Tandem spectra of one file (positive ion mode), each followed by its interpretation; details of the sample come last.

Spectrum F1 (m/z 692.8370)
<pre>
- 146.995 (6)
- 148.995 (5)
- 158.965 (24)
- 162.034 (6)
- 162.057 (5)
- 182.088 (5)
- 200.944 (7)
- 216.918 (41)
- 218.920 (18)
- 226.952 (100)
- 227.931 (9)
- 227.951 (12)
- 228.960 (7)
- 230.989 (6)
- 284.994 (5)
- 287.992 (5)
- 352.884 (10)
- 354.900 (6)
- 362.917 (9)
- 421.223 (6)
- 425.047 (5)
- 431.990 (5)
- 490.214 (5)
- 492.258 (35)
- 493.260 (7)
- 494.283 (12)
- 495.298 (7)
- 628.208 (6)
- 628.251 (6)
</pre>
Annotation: Likely inorganic or metal-containing ion. This scan alone may not settle the call. RT = 611 s

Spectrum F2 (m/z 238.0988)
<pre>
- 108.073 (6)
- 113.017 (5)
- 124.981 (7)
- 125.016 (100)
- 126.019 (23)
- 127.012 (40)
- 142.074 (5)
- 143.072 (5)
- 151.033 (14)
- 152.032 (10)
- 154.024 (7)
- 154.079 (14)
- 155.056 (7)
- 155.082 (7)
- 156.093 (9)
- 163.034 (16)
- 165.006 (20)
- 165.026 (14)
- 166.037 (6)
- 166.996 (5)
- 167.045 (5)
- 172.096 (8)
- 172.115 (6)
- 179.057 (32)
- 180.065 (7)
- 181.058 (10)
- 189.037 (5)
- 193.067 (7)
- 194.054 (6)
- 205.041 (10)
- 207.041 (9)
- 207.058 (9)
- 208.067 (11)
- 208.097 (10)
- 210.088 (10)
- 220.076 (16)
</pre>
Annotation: Composition C13H17ClNO+; not identified further. Much of the strong signal is not assigned to this ion. RT = 601 s

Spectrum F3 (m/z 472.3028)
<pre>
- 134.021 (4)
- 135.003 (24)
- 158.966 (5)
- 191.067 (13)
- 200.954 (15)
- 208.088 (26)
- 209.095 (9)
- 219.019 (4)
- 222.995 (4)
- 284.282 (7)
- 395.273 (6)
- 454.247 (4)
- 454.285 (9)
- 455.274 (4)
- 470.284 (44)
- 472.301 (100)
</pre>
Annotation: Ion formula probably C26H43NNaO5+. This scan alone may not settle the call. RT = 604 s

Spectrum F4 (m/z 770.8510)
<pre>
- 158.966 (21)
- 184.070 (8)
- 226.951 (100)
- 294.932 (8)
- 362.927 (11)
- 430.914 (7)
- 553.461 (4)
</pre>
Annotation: Probably not a sample metabolite as such: salt cluster ion, C11H7O18F6Na10+. RT = 613 s

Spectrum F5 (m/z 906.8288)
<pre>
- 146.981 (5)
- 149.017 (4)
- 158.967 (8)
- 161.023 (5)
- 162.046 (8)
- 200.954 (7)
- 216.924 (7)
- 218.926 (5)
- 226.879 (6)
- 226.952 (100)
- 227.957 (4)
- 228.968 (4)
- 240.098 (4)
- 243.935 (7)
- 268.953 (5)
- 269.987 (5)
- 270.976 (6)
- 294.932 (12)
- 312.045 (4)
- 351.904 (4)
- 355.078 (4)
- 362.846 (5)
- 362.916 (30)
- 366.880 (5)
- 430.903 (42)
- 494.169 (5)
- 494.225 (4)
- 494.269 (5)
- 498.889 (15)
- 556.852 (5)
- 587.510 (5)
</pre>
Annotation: Probably not a sample metabolite as such: salt cluster ion, C13H13O26Na14+. This scan alone may not settle the call. RT = 616 s

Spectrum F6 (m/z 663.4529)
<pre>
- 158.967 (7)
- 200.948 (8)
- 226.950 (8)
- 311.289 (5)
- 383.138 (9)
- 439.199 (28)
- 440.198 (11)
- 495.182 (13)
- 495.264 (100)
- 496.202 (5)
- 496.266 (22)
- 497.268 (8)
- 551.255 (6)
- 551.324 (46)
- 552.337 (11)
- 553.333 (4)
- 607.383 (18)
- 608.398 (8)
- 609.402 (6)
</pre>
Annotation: [M+H]+ of C42H63O4P, probably Tris(2,4-di-tert-butylphenyl)phosphate, CC(C)(C)c1ccc(OP(=O)(Oc2ccc(C(C)(C)C)cc2C(C)(C)C)Oc2ccc(C(C)(C)C)cc2C(C)(C)C)c(C(C)(C)C)c1. RT = 594 s.
Peaks: 609.402: C38H58O4P+ (loss of C4H6); 551.324: C34H48O4P+; 495.264: C30H40O4P+; 439.199: C26H32O4P+; 383.138: C22H24O4P+
Chance of each structure for C42H63O4P [M+H]+: 0.81 Tris(2,4-di-tert-butylphenyl)phosphate, CC(C)(C)c1ccc(OP(=O)(Oc2ccc(C(C)(C)C)cc2C(C)(C)C)Oc2ccc(C(C)(C)C)cc2C(C)(C)C)c(C(C)(C)C)c1; 0.19 none of these

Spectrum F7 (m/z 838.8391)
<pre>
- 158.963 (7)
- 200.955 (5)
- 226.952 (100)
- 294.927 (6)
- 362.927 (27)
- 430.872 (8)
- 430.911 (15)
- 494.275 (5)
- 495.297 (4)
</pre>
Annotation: Probably not a sample metabolite as such: salt cluster ion, C12H8O20F6Na11+. RT = 616 s

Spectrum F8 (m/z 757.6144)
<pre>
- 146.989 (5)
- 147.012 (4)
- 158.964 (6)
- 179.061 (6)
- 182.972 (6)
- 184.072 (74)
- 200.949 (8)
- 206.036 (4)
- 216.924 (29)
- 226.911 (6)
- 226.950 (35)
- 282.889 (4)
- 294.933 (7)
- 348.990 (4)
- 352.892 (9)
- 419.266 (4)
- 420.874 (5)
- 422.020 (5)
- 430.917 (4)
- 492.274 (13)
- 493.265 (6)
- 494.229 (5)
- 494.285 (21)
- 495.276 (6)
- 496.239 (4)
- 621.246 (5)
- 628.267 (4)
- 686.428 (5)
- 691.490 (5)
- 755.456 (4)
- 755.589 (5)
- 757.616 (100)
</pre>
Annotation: Ion formula probably C43H86N2O6P+. RT = 613 s

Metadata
Source given for the study: animalia
Mass spectrometer: maXis
Preparation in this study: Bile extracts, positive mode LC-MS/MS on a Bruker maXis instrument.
Material: bile
Method: positive mode LC-MS/MS, maXis
Title: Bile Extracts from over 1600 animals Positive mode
Keywords: Bile Acids, Animals, Bile Salts
